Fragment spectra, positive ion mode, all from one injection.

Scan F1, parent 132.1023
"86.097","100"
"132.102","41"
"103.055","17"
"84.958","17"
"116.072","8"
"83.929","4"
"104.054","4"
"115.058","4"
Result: [M+H]+ of C6H13NO2; a weak lead is Leucine, CC(C)CC(N)C(=O)O or something close to it. Likely class: Carboxylic acids and derivatives. Confidence 0.59. RT = 63 s.
Fragment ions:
  86.097 C5H12N+
  132.102 precursor
Chance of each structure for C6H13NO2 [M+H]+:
  59% Leucine, CC(C)CC(N)C(=O)O
  5% Isoleucine, CCC(C)C(N)C(=O)O
  36% other

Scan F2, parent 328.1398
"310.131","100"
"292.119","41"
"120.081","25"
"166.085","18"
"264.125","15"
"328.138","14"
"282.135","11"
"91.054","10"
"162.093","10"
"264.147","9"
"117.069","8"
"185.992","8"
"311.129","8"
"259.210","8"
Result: Likely formula C15H21NO7 ([M+H]+, ion C15H22NO7+). RT = 83 s

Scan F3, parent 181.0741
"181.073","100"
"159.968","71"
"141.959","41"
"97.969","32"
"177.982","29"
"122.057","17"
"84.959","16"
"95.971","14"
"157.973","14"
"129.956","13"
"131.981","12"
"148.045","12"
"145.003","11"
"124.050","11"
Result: Likely inorganic or metal-containing ion. A better scan would help confirm this. Confidence 0.78. RT = 79 s

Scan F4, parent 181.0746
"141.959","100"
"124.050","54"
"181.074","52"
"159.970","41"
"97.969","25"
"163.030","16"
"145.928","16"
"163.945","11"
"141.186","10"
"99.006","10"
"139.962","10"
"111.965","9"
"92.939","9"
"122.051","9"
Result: Likely inorganic or metal-containing ion. A better scan would help confirm this. Confidence 0.78. RT = 76 s

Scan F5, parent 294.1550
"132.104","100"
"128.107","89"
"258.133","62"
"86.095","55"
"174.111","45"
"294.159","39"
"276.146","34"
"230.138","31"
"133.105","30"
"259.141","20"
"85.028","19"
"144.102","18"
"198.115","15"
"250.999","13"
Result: The ion is C12H24NO7+. A better scan would help confirm this. RT = 73 s

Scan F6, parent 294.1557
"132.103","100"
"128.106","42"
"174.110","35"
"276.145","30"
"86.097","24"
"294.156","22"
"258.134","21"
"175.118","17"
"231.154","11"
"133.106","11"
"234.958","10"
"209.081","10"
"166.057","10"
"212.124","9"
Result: Tentative composition C12H24NO7+. Confidence 0.63. RT = 72 s.
Fragment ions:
  86.097 C5H12N+
  128.106 C7H14NO+
  132.103 C6H14NO2+
  209.081 C11H13O4+
  258.134 C12H20NO5+
  276.145 C12H22NO6+
  294.156 precursor

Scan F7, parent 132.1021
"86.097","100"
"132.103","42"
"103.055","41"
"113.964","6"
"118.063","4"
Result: [M+H]+ of C6H13NO2; a weak lead is Leucine, CC(C)CC(N)C(=O)O or something close to it. Likely class: Carboxylic acids and derivatives. A better scan would help confirm this. Confidence 0.56. RT = 64 s.
Fragment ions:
  86.097 C5H12N+
  132.103 precursor
Chance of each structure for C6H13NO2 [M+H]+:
  56% Leucine, CC(C)CC(N)C(=O)O
  5% Isoleucine, CCC(C)C(N)C(=O)O
  39% other

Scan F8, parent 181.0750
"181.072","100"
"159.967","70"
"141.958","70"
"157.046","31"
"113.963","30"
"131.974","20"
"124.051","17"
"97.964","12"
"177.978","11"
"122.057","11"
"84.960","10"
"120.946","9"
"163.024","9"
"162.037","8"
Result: Likely inorganic or metal-containing ion. A better scan would help confirm this. Confidence 0.68. RT = 77 s

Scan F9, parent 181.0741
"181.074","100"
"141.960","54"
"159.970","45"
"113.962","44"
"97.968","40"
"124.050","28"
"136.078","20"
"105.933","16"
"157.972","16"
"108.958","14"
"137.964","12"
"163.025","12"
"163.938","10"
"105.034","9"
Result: Likely inorganic or metal-containing ion. A better scan would help confirm this. Confidence 0.78. RT = 74 s

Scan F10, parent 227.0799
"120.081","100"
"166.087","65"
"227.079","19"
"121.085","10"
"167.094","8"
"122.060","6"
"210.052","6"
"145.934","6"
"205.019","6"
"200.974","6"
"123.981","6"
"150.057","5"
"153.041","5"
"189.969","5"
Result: Likely formula C11H12N2O2 ([M+Na]+, ion C11H12N2NaO2+). Another ion of the same compound would help confirm this. Confidence 0.78. RT = 67 s.
Fragment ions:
  120.081 C8H10N+
  122.060 C7H8NO+
  210.052 C11H9NNaO2+
  227.079 precursor

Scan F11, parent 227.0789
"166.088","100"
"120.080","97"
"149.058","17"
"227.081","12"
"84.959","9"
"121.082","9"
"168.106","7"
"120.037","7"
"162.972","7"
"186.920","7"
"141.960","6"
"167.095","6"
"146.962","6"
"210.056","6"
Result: Tentative composition C11H12N2NaO2+. Another ion of the same compound would help confirm this. Confidence 0.76. RT = 74 s.
Fragment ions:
  120.080 C8H10N+
  149.058 C7H10NaO2+
  227.081 precursor

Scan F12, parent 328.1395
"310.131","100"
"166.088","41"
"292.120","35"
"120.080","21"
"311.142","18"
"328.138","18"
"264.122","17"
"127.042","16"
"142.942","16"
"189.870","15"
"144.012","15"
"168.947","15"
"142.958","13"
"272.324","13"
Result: The ion is C15H22NO7+. RT = 51 s

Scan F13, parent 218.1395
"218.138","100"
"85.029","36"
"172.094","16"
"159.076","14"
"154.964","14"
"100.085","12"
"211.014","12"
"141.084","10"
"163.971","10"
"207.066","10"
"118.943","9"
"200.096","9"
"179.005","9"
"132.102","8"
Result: Tentative composition C10H20NO4+. RT = 50 s

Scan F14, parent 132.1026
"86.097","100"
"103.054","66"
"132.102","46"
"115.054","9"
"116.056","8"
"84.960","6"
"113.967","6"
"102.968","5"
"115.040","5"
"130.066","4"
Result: Likely formula C6H13NO2 ([M+H]+, ion C6H14NO2+). Likely class: Carboxylic acids and derivatives. A better scan would help confirm this. Confidence 0.83. RT = 65 s.
Fragment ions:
  86.097 C5H12N+
  132.102 precursor
Chance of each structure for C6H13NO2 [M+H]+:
  47% Leucine, CC(C)CC(N)C(=O)O
  53% other

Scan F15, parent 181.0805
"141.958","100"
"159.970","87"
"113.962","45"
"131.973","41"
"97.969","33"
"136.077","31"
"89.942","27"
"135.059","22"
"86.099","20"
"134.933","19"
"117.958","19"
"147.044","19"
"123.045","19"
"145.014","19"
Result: No confident formula. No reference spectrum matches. RT = 56 s

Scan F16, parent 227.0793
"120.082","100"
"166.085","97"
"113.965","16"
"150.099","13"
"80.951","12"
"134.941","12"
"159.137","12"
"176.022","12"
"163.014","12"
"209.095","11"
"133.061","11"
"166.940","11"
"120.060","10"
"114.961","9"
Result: The ion is C11H12N2NaO2+. Another ion of the same compound would help confirm this. RT = 75 s

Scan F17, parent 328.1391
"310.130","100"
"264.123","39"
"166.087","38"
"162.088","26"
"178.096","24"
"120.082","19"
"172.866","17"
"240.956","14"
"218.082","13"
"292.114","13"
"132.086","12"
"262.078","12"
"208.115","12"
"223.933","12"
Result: Likely formula C15H21NO7 ([M+H]+, ion C15H22NO7+). Confidence 0.78. RT = 50 s.
Fragment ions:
  166.087 C9H12NO2+
  218.082 C12H12NO3+
  264.123 C14H18NO4+
  310.130 C15H20NO6+

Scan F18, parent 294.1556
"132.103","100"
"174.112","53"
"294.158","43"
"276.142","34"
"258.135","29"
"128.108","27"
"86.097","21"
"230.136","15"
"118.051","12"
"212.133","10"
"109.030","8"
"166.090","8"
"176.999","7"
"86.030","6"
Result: The ion is C12H24NO7+. A better scan would help confirm this. RT = 74 s

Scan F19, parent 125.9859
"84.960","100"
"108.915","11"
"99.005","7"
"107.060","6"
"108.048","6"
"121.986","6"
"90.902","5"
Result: Tentative composition CH4NO4S+. Possibly formed in the source. Some main peaks are unassigned, so the spectrum may be mixed. RT = 78 s

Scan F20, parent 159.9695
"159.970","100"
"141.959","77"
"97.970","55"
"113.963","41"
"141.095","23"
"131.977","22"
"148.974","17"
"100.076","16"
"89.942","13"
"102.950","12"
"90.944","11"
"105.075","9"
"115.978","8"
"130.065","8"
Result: Likely inorganic or metal-containing ion. Confidence 0.65. RT = 49 s

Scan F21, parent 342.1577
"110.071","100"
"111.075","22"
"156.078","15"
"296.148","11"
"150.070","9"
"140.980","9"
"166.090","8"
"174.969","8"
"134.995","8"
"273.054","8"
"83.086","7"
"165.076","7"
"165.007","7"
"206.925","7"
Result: Tentative composition C17H20N5O3+. Likely class: Carboxylic acids and derivatives. A better scan would help confirm this. Confidence 0.89. RT = 81 s.
Fragment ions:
  83.086 C6H11+
  110.071 C5H8N3+

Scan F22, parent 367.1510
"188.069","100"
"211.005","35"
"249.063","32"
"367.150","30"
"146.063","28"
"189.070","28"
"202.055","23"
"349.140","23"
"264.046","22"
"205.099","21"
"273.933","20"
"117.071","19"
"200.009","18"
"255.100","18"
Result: Tentative composition C17H23N2O7+. A better scan would help confirm this. RT = 60 s

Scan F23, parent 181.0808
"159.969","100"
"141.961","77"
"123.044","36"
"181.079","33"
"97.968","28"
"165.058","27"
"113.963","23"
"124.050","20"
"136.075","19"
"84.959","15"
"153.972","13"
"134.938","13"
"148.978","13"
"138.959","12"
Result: No confident formula. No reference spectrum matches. RT = 54 s

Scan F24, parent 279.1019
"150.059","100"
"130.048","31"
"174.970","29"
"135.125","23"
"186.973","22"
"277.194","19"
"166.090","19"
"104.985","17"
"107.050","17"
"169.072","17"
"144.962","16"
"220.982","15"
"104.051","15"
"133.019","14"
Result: The ion is C10H19N2O5S+. A better scan would help confirm this. RT = 70 s

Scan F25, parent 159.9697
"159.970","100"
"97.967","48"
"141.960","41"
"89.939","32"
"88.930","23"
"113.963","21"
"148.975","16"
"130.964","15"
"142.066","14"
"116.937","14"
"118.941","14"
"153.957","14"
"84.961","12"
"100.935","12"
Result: Likely inorganic or metal-containing ion. Confidence 0.65. RT = 53 s

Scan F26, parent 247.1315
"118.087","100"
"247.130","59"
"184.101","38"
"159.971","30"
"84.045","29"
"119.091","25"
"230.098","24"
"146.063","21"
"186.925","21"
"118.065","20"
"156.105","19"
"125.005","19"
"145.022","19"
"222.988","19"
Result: Fragments with one fitting formula: 84.045 C4H6NO+. No confident formula. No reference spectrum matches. RT = 65 s

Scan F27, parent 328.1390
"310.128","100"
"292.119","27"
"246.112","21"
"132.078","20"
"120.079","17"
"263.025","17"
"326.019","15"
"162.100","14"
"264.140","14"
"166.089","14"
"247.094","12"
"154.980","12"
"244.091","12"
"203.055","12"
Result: Tentative composition C15H22NO7+. Confidence 0.86. RT = 52 s.
Fragment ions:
  203.055 C8H11O6+
  246.112 C14H16NO3+
  292.119 C15H18NO5+
  310.128 C15H20NO6+

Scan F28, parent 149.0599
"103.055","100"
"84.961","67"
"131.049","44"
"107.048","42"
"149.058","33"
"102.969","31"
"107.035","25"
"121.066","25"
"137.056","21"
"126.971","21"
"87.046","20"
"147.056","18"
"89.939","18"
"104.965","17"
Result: The ion is C9H9O2+. A better scan would help confirm this. Some main peaks are unassigned, so the spectrum may be mixed. RT = 60 s

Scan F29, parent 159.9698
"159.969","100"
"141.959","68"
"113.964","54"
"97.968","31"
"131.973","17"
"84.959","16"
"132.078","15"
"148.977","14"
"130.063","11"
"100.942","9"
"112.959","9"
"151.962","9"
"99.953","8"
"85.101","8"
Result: Likely inorganic or metal-containing ion. Confidence 0.80. RT = 82 s

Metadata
Source: Homo sapiens
Acquired on: maXis 4G
Study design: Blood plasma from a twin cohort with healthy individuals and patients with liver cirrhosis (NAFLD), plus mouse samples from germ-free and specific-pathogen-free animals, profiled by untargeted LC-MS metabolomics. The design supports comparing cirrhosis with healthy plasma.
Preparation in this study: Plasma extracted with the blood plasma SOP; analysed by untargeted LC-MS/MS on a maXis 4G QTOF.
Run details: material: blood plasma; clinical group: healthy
Data set: Nobel twin study blood plasma
Keywords: blood, serum, twins, NAFLD, Cirrhosis
